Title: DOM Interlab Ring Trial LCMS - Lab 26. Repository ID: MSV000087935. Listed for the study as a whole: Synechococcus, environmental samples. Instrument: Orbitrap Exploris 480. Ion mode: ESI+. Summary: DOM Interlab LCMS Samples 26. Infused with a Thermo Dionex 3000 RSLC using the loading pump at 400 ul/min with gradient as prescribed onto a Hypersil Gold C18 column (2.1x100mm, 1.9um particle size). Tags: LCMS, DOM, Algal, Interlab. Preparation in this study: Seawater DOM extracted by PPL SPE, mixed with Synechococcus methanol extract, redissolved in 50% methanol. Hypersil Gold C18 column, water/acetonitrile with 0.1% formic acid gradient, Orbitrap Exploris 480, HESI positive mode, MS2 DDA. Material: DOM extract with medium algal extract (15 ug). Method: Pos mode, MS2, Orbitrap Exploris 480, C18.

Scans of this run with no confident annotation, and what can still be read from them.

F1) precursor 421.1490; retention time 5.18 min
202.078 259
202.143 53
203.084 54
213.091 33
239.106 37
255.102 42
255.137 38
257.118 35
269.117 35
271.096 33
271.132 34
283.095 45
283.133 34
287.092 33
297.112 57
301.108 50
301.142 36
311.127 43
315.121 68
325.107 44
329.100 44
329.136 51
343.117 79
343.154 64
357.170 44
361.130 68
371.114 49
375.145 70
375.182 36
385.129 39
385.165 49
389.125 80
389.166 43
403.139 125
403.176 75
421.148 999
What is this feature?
Likely formula C21H24O9 ([M+H]+, ion C21H25O9+). Estimated probability 0.83.
Peak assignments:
- 213.091 C14H13O2+
- 239.106 C16H15O2+
- 255.102 C16H15O3+
- 255.137 C17H19O2+
- 257.118 C16H17O3+
- 269.117 C17H17O3+
- 271.096 C16H15O4+
- 271.132 C17H19O3+
- 283.095 C17H15O4+
- 283.133 C18H19O3+
- 287.092 C16H15O5+
- 297.112 C18H17O4+
- 301.108 C17H17O5+
- 325.107 C19H17O5+
- 343.117 C19H19O6+
- 343.154 C20H23O5+
- 385.129 C21H21O7+
- 403.139 C21H23O8+
- 421.148 precursor

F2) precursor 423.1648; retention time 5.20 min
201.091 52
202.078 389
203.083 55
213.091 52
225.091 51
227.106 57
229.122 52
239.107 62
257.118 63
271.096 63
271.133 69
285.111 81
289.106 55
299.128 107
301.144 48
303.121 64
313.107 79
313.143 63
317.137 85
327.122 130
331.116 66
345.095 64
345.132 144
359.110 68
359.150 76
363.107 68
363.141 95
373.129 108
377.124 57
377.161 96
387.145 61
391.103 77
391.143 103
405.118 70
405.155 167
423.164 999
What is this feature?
Likely formula C21H26O9 ([M+H]+, ion C21H27O9+). Estimated probability 0.87.
Peak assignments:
- 201.091 C13H13O2+
- 213.091 C14H13O2+
- 225.091 C15H13O2+
- 227.106 C15H15O2+
- 229.122 C15H17O2+
- 239.107 C16H15O2+
- 257.118 C16H17O3+
- 271.096 C16H15O4+
- 271.133 C17H19O3+
- 285.111 C17H17O4+
- 299.128 C18H19O4+
- 301.144 C18H21O4+
- 313.107 C18H17O5+
- 313.143 C19H21O4+
- 327.122 C19H19O5+
- 363.107 C18H19O8+
- 377.124 C19H21O8+
- 405.155 C21H25O8+
- 423.164 precursor

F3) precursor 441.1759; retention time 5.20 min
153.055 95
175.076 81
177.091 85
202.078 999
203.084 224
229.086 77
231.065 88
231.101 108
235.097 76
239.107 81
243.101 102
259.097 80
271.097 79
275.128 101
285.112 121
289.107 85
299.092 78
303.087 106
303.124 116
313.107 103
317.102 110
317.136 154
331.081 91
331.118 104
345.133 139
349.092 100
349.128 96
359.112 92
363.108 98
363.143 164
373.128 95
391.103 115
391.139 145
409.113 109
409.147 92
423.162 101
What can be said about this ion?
Best ion formula, uncertain: C21H29O10+. Estimated probability 0.58.
Peak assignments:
- 153.055 C8H9O3+
- 175.076 C11H11O2+
- 177.091 C11H13O2+
- 229.086 C14H13O3+
- 231.065 C13H11O4+
- 231.101 C14H15O3+
- 235.097 C13H15O4+
- 239.107 C16H15O2+
- 243.101 C15H15O3+
- 259.097 C15H15O4+
- 275.128 C16H19O4+
- 289.107 C16H17O5+
- 303.124 C17H19O5+
- 313.107 C18H17O5+
- 331.118 C18H19O6+
- 345.133 C19H21O6+
- 349.128 C18H21O7+
- 359.112 C19H19O7+
- 363.108 C18H19O8+
- 363.143 C19H23O7+
- 373.128 C20H21O7+
- 391.139 C20H23O8+

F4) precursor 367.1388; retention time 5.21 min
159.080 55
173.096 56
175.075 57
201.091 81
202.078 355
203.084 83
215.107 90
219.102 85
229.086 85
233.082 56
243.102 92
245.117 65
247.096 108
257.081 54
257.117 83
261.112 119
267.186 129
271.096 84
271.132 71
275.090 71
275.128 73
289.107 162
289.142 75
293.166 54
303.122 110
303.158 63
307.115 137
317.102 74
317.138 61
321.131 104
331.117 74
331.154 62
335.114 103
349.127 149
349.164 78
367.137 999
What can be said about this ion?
Likely formula C18H22O8 ([M+H]+, ion C18H23O8+). Estimated probability 0.88.
Peak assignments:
- 159.080 C11H11O+
- 173.096 C12H13O+
- 175.075 C11H11O2+
- 201.091 C13H13O2+
- 215.107 C14H15O2+
- 219.102 C13H15O3+
- 229.086 C14H13O3+
- 233.082 C13H13O4+
- 243.102 C15H15O3+
- 245.117 C15H17O3+
- 247.096 C14H15O4+
- 257.081 C15H13O4+
- 257.117 C16H17O3+
- 261.112 C15H17O4+
- 271.096 C16H15O4+
- 271.132 C17H19O3+
- 275.128 C16H19O4+
- 289.107 C16H17O5+
- 303.122 C17H19O5+
- 317.102 C17H17O6+
- 331.117 C18H19O6+
- 367.137 precursor

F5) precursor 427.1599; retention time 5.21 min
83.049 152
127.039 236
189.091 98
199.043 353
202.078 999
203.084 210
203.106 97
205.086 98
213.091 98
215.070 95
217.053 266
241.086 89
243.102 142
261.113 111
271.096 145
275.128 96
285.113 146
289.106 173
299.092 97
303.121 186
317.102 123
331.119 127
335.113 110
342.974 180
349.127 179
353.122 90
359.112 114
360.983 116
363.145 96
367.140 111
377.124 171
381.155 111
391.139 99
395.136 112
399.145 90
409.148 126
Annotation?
Best ion formula, uncertain: C20H27O10+. Estimated probability 0.84.
Peak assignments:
- 83.049 C5H7O+
- 127.039 C6H7O3+
- 189.091 C12H13O2+
- 203.106 C13H15O2+
- 205.086 C12H13O3+
- 213.091 C14H13O2+
- 215.070 C13H11O3+
- 243.102 C15H15O3+
- 261.113 C15H17O4+
- 275.128 C16H19O4+
- 285.113 C17H17O4+
- 289.106 C16H17O5+
- 299.092 C17H15O5+
- 317.102 C17H17O6+
- 335.113 C17H19O7+
- 353.122 C17H21O8+
- 359.112 C19H19O7+
- 381.155 C19H25O8+
- 391.139 C20H23O8+
- 409.148 C20H25O9+

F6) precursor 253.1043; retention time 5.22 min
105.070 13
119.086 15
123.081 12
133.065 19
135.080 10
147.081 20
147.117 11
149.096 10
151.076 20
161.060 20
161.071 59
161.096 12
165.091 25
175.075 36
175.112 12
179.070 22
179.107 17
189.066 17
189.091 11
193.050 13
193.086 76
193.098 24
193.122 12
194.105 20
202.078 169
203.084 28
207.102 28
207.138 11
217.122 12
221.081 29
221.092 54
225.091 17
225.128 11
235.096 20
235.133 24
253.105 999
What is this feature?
Best ion formula, uncertain: C11H18NaO5+. Another ion of the same compound would help confirm this.

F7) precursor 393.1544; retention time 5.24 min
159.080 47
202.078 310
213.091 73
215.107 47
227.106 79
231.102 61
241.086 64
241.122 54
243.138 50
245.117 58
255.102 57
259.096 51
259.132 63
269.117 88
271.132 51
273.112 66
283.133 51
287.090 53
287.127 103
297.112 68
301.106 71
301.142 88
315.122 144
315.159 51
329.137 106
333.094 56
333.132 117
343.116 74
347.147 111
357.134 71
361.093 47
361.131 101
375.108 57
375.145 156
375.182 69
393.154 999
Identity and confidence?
Likely formula C20H24O8 ([M+H]+, ion C20H25O8+). Estimated probability 0.86.
Peak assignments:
- 159.080 C11H11O+
- 213.091 C14H13O2+
- 215.107 C14H15O2+
- 227.106 C15H15O2+
- 231.102 C14H15O3+
- 241.086 C15H13O3+
- 241.122 C16H17O2+
- 243.138 C16H19O2+
- 245.117 C15H17O3+
- 255.102 C16H15O3+
- 259.096 C15H15O4+
- 259.132 C16H19O3+
- 269.117 C17H17O3+
- 271.132 C17H19O3+
- 273.112 C16H17O4+
- 283.133 C18H19O3+
- 297.112 C18H17O4+
- 315.122 C18H19O5+
- 315.159 C19H23O4+
- 357.134 C20H21O6+
- 375.145 C20H23O7+
- 393.154 precursor

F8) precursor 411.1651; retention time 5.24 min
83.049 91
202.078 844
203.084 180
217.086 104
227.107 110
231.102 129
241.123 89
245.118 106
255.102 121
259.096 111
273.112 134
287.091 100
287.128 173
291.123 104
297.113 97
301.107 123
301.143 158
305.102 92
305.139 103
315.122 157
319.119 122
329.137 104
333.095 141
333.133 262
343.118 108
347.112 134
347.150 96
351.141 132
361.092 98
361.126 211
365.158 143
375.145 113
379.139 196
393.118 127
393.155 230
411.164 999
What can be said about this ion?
Likely formula C20H26O9 ([M+H]+, ion C20H27O9+). Estimated probability 0.90.
Peak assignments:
- 83.049 C5H7O+
- 217.086 C13H13O3+
- 227.107 C15H15O2+
- 231.102 C14H15O3+
- 241.123 C16H17O2+
- 245.118 C15H17O3+
- 259.096 C15H15O4+
- 273.112 C16H17O4+
- 287.128 C17H19O4+
- 291.123 C16H19O5+
- 297.113 C18H17O4+
- 301.107 C17H17O5+
- 301.143 C18H21O4+
- 305.102 C16H17O6+
- 305.139 C17H21O5+
- 315.122 C18H19O5+
- 333.133 C18H21O6+
- 343.118 C19H19O6+
- 347.112 C18H19O7+
- 347.150 C19H23O6+
- 375.145 C20H23O7+
- 379.139 C19H23O8+
- 393.155 C20H25O8+
- 411.164 precursor

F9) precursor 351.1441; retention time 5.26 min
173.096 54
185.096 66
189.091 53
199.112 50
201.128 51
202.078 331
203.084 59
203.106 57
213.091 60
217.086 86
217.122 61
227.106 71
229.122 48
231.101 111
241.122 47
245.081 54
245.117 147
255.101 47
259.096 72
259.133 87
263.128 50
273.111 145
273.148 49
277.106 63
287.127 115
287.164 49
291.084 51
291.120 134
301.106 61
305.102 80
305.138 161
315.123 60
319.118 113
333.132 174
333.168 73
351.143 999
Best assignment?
Likely formula C18H22O7 ([M+H]+, ion C18H23O7+). Estimated probability 0.86.
Peak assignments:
- 173.096 C12H13O+
- 185.096 C13H13O+
- 189.091 C12H13O2+
- 199.112 C14H15O+
- 201.128 C14H17O+
- 203.106 C13H15O2+
- 213.091 C14H13O2+
- 217.086 C13H13O3+
- 217.122 C14H17O2+
- 227.106 C15H15O2+
- 229.122 C15H17O2+
- 231.101 C14H15O3+
- 241.122 C16H17O2+
- 245.081 C14H13O4+
- 245.117 C15H17O3+
- 255.101 C16H15O3+
- 259.096 C15H15O4+
- 259.133 C16H19O3+
- 263.128 C15H19O4+
- 273.111 C16H17O4+
- 273.148 C17H21O3+
- 305.102 C16H17O6+
- 305.138 C17H21O5+
- 315.123 C18H19O5+
- 319.118 C17H19O6+
- 351.143 precursor

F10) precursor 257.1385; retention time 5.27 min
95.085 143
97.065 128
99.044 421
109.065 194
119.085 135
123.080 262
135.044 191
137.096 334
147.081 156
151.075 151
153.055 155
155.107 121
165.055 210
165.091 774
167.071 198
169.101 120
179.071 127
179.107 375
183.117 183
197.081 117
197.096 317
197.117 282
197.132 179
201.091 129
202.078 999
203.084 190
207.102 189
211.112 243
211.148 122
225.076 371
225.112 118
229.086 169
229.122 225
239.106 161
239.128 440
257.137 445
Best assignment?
Likely formula C13H20O5 ([M+H]+, ion C13H21O5+). Estimated probability 0.85.
Peak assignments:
- 95.085 C7H11+
- 97.065 C6H9O+
- 99.044 C5H7O2+
- 109.065 C7H9O+
- 119.085 C9H11+
- 123.080 C8H11O+
- 135.044 C8H7O2+
- 137.096 C9H13O+
- 147.081 C10H11O+
- 151.075 C9H11O2+
- 153.055 C8H9O3+
- 155.107 C9H15O2+
- 165.091 C10H13O2+
- 167.071 C9H11O3+
- 179.071 C10H11O3+
- 179.107 C11H15O2+
- 197.081 C10H13O4+
- 197.117 C11H17O3+
- 207.102 C12H15O3+
- 225.112 C12H17O4+
- 239.128 C13H19O4+
- 257.137 precursor

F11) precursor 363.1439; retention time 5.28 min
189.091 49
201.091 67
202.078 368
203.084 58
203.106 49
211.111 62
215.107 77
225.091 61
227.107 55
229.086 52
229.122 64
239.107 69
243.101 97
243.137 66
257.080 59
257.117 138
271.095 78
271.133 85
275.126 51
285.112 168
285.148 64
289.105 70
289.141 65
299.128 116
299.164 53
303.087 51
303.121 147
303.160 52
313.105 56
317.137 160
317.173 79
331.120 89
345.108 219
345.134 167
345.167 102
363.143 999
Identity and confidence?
Likely formula C19H22O7 ([M+H]+, ion C19H23O7+). Estimated probability 0.86.
Peak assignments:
- 189.091 C12H13O2+
- 201.091 C13H13O2+
- 203.106 C13H15O2+
- 211.111 C15H15O+
- 215.107 C14H15O2+
- 225.091 C15H13O2+
- 227.107 C15H15O2+
- 229.086 C14H13O3+
- 229.122 C15H17O2+
- 239.107 C16H15O2+
- 243.101 C15H15O3+
- 243.137 C16H19O2+
- 257.080 C15H13O4+
- 257.117 C16H17O3+
- 271.133 C17H19O3+
- 285.112 C17H17O4+
- 285.148 C18H21O3+
- 299.128 C18H19O4+
- 303.087 C16H15O6+
- 317.137 C18H21O5+
- 345.134 C19H21O6+
- 363.143 precursor

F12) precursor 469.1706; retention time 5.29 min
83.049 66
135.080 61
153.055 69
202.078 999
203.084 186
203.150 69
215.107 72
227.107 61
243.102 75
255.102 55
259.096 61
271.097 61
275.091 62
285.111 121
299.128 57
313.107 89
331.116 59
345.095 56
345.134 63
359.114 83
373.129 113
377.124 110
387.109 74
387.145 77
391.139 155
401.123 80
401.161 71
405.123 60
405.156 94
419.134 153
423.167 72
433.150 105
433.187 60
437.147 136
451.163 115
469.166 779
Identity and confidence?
Tentative formulas, best first: C23H25N4O7+ 0.10. Losses from the precursor: 2 H2O to 433.150. By mass alone: 153.055 C8H9O3+, 135.080 C9H11O+, 83.049 C5H7O+.

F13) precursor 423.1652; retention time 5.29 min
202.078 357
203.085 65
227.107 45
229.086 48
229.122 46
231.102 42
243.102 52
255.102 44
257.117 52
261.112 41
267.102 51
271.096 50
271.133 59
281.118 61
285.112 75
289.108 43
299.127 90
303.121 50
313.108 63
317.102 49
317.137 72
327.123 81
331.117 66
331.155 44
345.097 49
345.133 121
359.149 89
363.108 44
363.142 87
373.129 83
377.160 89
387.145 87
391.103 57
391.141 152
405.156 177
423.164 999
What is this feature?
Likely formula C21H26O9 ([M+H]+, ion C21H27O9+). Estimated probability 0.87.
Peak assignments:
- 227.107 C15H15O2+
- 229.086 C14H13O3+
- 229.122 C15H17O2+
- 231.102 C14H15O3+
- 243.102 C15H15O3+
- 255.102 C16H15O3+
- 257.117 C16H17O3+
- 261.112 C15H17O4+
- 271.096 C16H15O4+
- 271.133 C17H19O3+
- 281.118 C18H17O3+
- 285.112 C17H17O4+
- 289.108 C16H17O5+
- 299.127 C18H19O4+
- 313.108 C18H17O5+
- 317.102 C17H17O6+
- 327.123 C19H19O5+
- 331.117 C18H19O6+
- 331.155 C19H23O5+
- 345.097 C18H17O7+
- 345.133 C19H21O6+
- 359.149 C20H23O6+
- 363.108 C18H19O8+
- 373.129 C20H21O7+
- 377.160 C20H25O7+
- 387.145 C21H23O7+
- 423.164 precursor

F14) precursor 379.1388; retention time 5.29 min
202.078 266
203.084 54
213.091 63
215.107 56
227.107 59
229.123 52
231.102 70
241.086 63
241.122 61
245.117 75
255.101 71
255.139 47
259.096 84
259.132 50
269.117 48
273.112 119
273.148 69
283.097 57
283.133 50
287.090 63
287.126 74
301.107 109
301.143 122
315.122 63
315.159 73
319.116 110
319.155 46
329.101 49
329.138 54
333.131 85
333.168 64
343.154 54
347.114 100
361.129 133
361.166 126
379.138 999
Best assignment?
Likely formula C19H22O8 ([M+H]+, ion C19H23O8+). Estimated probability 0.82.
Peak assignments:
- 213.091 C14H13O2+
- 215.107 C14H15O2+
- 227.107 C15H15O2+
- 229.123 C15H17O2+
- 231.102 C14H15O3+
- 241.086 C15H13O3+
- 241.122 C16H17O2+
- 245.117 C15H17O3+
- 255.101 C16H15O3+
- 255.139 C17H19O2+
- 259.096 C15H15O4+
- 259.132 C16H19O3+
- 269.117 C17H17O3+
- 273.112 C16H17O4+
- 273.148 C17H21O3+
- 283.097 C17H15O4+
- 283.133 C18H19O3+
- 301.107 C17H17O5+
- 301.143 C18H21O4+
- 315.122 C18H19O5+
- 329.101 C18H17O6+
- 361.129 C19H21O7+
- 379.138 precursor

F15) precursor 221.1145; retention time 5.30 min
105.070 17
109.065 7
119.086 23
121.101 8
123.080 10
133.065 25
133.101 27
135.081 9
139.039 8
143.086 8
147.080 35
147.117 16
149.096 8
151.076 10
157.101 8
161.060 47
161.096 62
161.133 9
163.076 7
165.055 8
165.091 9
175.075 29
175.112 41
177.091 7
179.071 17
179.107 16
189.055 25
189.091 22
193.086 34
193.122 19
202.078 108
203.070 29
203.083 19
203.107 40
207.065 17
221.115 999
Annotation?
Best ion formula, uncertain: C11H18NaO3+. A better scan would help confirm this.

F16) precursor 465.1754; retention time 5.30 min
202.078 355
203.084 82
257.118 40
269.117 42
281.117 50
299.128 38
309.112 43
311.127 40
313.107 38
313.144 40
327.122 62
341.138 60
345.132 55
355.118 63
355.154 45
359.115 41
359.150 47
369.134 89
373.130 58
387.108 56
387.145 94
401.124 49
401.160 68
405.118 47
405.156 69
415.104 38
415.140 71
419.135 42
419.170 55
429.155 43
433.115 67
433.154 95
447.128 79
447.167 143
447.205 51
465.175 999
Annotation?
Best ion formula, uncertain: C23H29O10+. Estimated probability 0.75.
Peak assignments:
- 257.118 C16H17O3+
- 269.117 C17H17O3+
- 281.117 C18H17O3+
- 299.128 C18H19O4+
- 311.127 C19H19O4+
- 313.107 C18H17O5+
- 313.144 C19H21O4+
- 341.138 C20H21O5+
- 355.118 C20H19O6+
- 355.154 C21H23O5+
- 359.150 C20H23O6+
- 369.134 C21H21O6+
- 387.108 C20H19O8+
- 401.124 C21H21O8+
- 401.160 C22H25O7+
- 405.118 C20H21O9+
- 419.135 C21H23O9+
- 419.170 C22H27O8+
- 429.155 C23H25O8+
- 465.175 precursor
